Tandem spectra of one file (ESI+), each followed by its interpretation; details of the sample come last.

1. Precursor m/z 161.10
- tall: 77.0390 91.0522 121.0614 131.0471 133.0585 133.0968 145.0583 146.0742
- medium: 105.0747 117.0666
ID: Unassigned. Retention time: 848 s.

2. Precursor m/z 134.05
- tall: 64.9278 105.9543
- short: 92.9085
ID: Likely inorganic or metal-containing ion. Retention time: 848 s.

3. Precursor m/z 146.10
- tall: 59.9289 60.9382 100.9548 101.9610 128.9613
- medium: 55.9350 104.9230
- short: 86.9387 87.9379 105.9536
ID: Likely inorganic or metal-containing ion. Retention time: 848 s.

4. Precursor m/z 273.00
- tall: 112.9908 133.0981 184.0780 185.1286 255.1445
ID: Likely inorganic or metal-containing ion. This scan alone may not settle the call. Retention time: 849 s.

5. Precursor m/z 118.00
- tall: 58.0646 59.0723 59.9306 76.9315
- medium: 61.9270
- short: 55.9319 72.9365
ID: Likely inorganic or metal-containing ion. This scan alone may not settle the call. Retention time: 848 s.

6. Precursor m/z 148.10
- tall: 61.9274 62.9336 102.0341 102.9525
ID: Likely inorganic or metal-containing ion. This scan alone may not settle the call. Retention time: 848 s.

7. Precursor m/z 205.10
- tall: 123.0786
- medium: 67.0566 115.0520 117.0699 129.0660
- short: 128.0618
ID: Low-mass fragments fit 129.0660 C5H9N2O2+, 117.0699 C9H9+. Retention time: 849 s.

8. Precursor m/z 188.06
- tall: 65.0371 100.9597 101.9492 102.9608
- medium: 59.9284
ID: Likely inorganic or metal-containing ion. This scan alone may not settle the call. Retention time: 847 s.

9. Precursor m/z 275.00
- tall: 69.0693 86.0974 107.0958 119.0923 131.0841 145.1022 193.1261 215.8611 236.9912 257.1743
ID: Likely inorganic or metal-containing ion. This scan alone may not settle the call. Retention time: 849 s.

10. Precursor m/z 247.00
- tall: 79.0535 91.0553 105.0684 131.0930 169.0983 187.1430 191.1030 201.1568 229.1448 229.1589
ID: Likely inorganic or metal-containing ion. This scan alone may not settle the call. Retention time: 849 s.

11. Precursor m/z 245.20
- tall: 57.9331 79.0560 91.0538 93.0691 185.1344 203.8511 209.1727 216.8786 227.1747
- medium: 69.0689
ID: Likely inorganic or metal-containing ion. This scan alone may not settle the call. Retention time: 849 s.

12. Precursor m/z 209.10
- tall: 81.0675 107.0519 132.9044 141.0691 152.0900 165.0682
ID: Likely inorganic or metal-containing ion. This scan alone may not settle the call. Retention time: 849 s.

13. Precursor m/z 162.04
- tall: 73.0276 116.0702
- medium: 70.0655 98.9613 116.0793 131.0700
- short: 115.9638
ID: Unknown. Retention time: 847 s.

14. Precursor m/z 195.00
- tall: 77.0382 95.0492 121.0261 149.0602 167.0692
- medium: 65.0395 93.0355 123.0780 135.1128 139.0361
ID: Unknown. Retention time: 849 s.

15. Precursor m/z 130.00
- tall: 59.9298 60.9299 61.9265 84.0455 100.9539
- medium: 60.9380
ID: Likely inorganic or metal-containing ion. Retention time: 849 s.

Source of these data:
Organism: Mus musculus
Acquired on: ABI Sciex 5600 TripleTOF
Genotype: Ahr heterozygous (Ahr+/-)
Material: serum
Treatment: none (chow diet)
Project: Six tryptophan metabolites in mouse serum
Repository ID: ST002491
